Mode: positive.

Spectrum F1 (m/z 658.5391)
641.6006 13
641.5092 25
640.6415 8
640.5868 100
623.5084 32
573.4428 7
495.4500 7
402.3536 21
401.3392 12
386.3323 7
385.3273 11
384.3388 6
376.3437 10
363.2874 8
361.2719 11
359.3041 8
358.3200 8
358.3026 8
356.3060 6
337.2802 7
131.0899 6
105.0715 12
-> Ion formula probably C41H72NO5+. This scan alone may not settle the call. Retention time: 644 s.

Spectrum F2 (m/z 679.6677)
679.6663 53 C43H87N2O3+ precursor
662.4719 6
661.6656 100 C43H85N2O2+ loss of H2O
661.6428 46
661.5934 6
643.6133 15
643.5573 4
524.4720 6
397.4140 34 C25H53N2O+
381.3812 42 C24H49N2O+
379.3569 7 C25H47O2+
364.3520 6
100.1108 10 C6H14N+
-> Ion C43H87N2O3+, likely [M+H]+ of C43H86N2O3; structure open. This scan alone may not settle the call. Retention time: 644 s.

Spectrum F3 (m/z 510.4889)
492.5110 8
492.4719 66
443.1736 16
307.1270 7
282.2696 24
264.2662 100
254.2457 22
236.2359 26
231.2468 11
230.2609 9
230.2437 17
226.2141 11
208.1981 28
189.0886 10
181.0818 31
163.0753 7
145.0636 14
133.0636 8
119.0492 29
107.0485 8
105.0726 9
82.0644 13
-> Ion formula probably C32H64NO3+. Retention time: 647 s.

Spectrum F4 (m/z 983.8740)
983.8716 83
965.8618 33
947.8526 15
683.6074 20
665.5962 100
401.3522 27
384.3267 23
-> Precursor loses H2O to 965.8618, 2 H2O to 947.8526. Retention time: 649 s.

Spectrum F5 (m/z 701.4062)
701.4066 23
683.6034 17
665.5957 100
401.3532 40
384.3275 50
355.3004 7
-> Ion formula probably C42H63KO4P+. Another ion of the same compound would help confirm this. Retention time: 651 s.

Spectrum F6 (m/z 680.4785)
663.4507 86 C42H64O4P+ loss of NH3
608.3867 15 C37H55NO4P+ loss of C5H12
607.3885 100 C38H56O4P+ loss of C4H11N
552.3306 11
551.3271 71 C34H48O4P+ loss of C8H19N
495.2646 65 C30H40O4P+ loss of C12H27N
439.2040 30 C26H32O4P+
383.1412 12 C22H24O4P+
327.0798 4
-> Likely Tris(2,4-di-tert-butylphenyl)phosphate, CC(C)(C)c1ccc(OP(=O)(Oc2ccc(C(C)(C)C)cc2C(C)(C)C)Oc2ccc(C(C)(C)C)cc2C(C)(C)C)c(C(C)(C)C)c1 (C42H63O4P, [M+NH4]+). Likely class: Organic phosphoric acids and derivatives. Retention time: 652 s.
Candidates for C42H63O4P [M+NH4]+, with the chance of each: Tris(2,4-di-tert-butylphenyl)phosphate, CC(C)(C)c1ccc(OP(=O)(Oc2ccc(C(C)(C)C)cc2C(C)(C)C)Oc2ccc(C(C)(C)C)cc2C(C)(C)C)c(C(C)(C)C)c1, p=0.72; tris(3,5-ditert-butylphenyl) phosphate, CC(C)(C)c1cc(OP(=O)(Oc2cc(C(C)(C)C)cc(C(C)(C)C)c2)Oc2cc(C(C)(C)C)cc(C(C)(C)C)c2)cc(C(C)(C)C)c1, p=0.04; not listed, p=0.24

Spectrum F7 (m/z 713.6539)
713.6564 27 C46H85N2O3+ precursor
695.6421 100 C46H83N2O2+ loss of H2O
431.3954 18
414.3737 43 C28H48NO+
401.3534 16 C26H45N2O+
384.3273 22 C26H42NO+
105.0715 4 C8H9+
-> Ion formula probably C46H85N2O3+. Retention time: 654 s.

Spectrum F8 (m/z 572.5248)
572.5223 39 C34H70NO5+ precursor
554.5113 100 C34H68NO4+ loss of H2O
536.4969 7
518.4847 8
300.2884 17 C18H38NO2+
282.2772 43 C18H36NO+
272.2582 5 C16H34NO2+
265.2508 8 C18H33O+
264.2652 15
252.2701 5 C17H34N+
-> A weak lead: Cer 34:0;O4, C34H69NO5, [M+H]+. Retention time: 654 s.

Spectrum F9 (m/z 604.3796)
604.3862 57 C34H54NO8+ precursor
586.4399 16
531.2940 5 C30H43O8+ loss of C4H11N
475.2392 27
266.2823 11 C18H36N+
263.1637 100 C16H23O3+
219.1402 5 C14H19O2+
207.1230 10 C9H19O5+
207.1003 48 C12H15O3+
177.1296 81 C12H17O+
163.0745 5 C10H11O2+
87.0457 18 C4H7O2+
-> Tentatively Cc1cc(CCC(=O)OCCOCCOCCOC(=O)CCc2cc(C)c(O)c(C(C)(C)C)c2)cc(C(C)(C)C)c1O (C34H50O8, [M+NH4]+). Likely class: Benzene and substituted derivatives. Retention time: 655 s.
Candidates for C34H50O8 [M+NH4]+, with the chance of each: Cc1cc(CCC(=O)OCCOCCOCCOC(=O)CCc2cc(C)c(O)c(C(C)(C)C)c2)cc(C(C)(C)C)c1O, p=0.55; Cc1cc(O)c(C(C)(C)C)cc1CCC(=O)OCCOCCOCCOC(=O)CCc1cc(C(C)(C)C)c(O)cc1C, p=0.05; not listed, p=0.40

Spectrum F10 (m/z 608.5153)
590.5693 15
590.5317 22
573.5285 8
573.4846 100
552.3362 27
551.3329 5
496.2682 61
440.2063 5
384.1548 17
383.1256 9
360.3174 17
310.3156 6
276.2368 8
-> Ion formula probably C39H66N3O2+. Another ion of the same compound would help confirm this. Retention time: 656 s.

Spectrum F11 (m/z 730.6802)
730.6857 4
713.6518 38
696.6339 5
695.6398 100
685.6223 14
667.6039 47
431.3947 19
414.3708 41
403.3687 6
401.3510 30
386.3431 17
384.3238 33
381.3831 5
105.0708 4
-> Precursor loses NH3 to 713.6518, H2O + NH3 to 695.6398, C2H7N to 685.6223. Retention time: 656 s.

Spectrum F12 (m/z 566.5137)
548.5029 96 C35H66NO3+ loss of H2O
530.4933 32 C35H64NO2+ loss of 2 H2O
518.4965 6 C34H64NO2+ loss of CH4O2
368.3154 13 C22H42NO3+ loss of C13H26O
350.3067 5 C22H40NO2+
310.2792 6
294.2807 10 C19H36NO+
276.2693 100 C19H34N+
272.2586 19 C16H34NO2+
264.2706 8 C18H34N+
259.2423 15 C19H31+
133.1008 5 C10H13+
96.0825 5 C6H10N+
-> Ion C35H68NO4+, likely [M+H]+ of C35H67NO4; structure open. Likely class: Sphingolipids. Retention time: 657 s.

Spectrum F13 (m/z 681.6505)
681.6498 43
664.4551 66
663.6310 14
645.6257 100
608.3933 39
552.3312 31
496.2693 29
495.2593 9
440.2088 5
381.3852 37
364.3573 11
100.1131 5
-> Ion formula C42H85N2O4+; adduct and structure open. This scan alone may not settle the call. Retention time: 657 s.

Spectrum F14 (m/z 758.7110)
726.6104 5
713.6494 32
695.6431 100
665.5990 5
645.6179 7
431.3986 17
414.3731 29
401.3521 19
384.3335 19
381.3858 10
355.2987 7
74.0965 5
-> Precursor loses C2H7N to 713.6494. Low-mass fragments fit 74.0965 C4H12N+. Retention time: 657 s.

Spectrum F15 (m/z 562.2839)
545.2599 100 C26H41O12+ loss of NH3
345.1679 5
345.1341 10
290.2889 5
227.1255 8
173.0827 23 C8H13O4+
155.0707 13 C8H11O3+
111.0418 5
101.0626 5
-> Ion formula probably C26H44NO12+. Retention time: 658 s.

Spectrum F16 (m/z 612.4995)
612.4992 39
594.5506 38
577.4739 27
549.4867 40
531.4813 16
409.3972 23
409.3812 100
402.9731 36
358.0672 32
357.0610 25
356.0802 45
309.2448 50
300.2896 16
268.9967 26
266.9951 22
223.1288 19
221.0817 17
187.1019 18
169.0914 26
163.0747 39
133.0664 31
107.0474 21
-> Ion formula probably C39H66NO4+. This spectrum alone may not be enough to confirm it. Retention time: 658 s.

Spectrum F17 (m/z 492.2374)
492.2366 100 C29H34NO6+ precursor
457.2106 15
325.1477 13
307.1309 7 C20H19O3+ loss of C9H15NO3
295.1339 8 C19H19O3+ loss of C10H15NO3
289.1183 7
189.0920 20 C12H13O2+
177.0931 9 C11H13O2+
171.0780 10
165.0721 6
163.0756 68 C10H11O2+
159.0821 16 C11H11O+
147.0807 22 C10H11O+
145.0645 33 C10H9O+
143.0855 6 C11H11+
135.0815 7 C9H11O+
133.0666 38 C9H9O+
128.0657 6
121.0640 13 C8H9O+
107.0488 41 C7H7O+
105.0713 26 C8H9+
91.0565 8
-> Ion C29H34NO6+, likely [M+NH4]+ of C29H30O6; structure open. Retention time: 658 s.
Candidates for C29H30O6 [M+NH4]+, with the chance of each: c1ccc(OCC2CO2)c(Cc2cccc(Cc3ccccc3OCC3CO3)c2OCC2CO2)c1, p=0.09; CC(c1ccc(OCC2CO2)cc1)(c1ccc(OCC2CO2)cc1)c1ccc(OCC2CO2)cc1, p=0.06; c1cc(OCC2CO2)ccc1Cc1ccc(Cc2ccc(OCC3CO3)cc2)c(OCC2CO2)c1, p=0.04; not listed, p=0.81

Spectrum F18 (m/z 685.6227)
685.6234 26 C44H81N2O3+ precursor
667.6084 100 C44H79N2O2+ loss of H2O
645.6232 5 C43H81O3+ loss of CN2
403.3692 18 C26H47N2O+
401.3511 20 C26H45N2O+
386.3416 55 C26H44NO+
384.3254 25 C26H42NO+
381.3791 9
355.3008 4 C25H39O+
105.0704 6 C8H9+
-> Ion C44H81N2O3+, likely [M+H]+ of C44H80N2O3; structure open. Retention time: 658 s.
Candidates for C44H80N2O3 [M+H]+, with the chance of each: CCCCCCCCCCCCCCCCCC(=O)NCc1cccc(CNC(=O)CCCCCCCCCCC(O)CCCCCC)c1, p=0.23; CCCCCCCCCCCCCCCCCC(=O)NCc1cccc(CNC(=O)CCCCCCCCCCCCCCCCCO)c1 (in silico), p=0.03; not listed, p=0.74

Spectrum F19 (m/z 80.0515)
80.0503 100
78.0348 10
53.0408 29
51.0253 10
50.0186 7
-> Ion formula C5H6N+; adduct and structure open. Retention time: 659 s.

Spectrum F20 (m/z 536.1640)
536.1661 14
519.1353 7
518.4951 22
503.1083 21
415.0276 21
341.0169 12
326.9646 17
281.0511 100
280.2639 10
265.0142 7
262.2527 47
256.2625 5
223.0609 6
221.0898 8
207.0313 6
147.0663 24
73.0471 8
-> Reads as siloxane background ion. Retention time: 660 s.

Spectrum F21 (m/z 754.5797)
736.5654 100
665.6031 6
574.5153 49 C37H68NO3+ loss of C6H12O6
558.5131 7
556.5062 37 C37H66NO2+ loss of C6H14O7
538.4924 32
526.4921 6
510.5004 6
394.3311 4 C24H44NO3+
384.3236 8
376.3201 6 C24H42NO2+
280.2627 11 C18H34NO+
276.2680 24 C19H34N+
-> Ion formula C43H80NO9+; adduct and structure open. This scan alone may not settle the call. Retention time: 660 s.

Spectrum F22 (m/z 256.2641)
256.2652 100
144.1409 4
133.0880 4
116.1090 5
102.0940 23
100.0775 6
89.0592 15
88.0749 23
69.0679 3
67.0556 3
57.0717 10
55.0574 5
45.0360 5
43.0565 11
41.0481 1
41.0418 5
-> Ion C16H34NO+, likely [M+H]+ of C16H33NO; structure open. Retention time: 664 s.

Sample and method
Source given for the study: unidentified soil organisms
Mass spectrometer: TripleTOF 5600
This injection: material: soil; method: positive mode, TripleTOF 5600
Data set: Nitrogen deposition soil samples
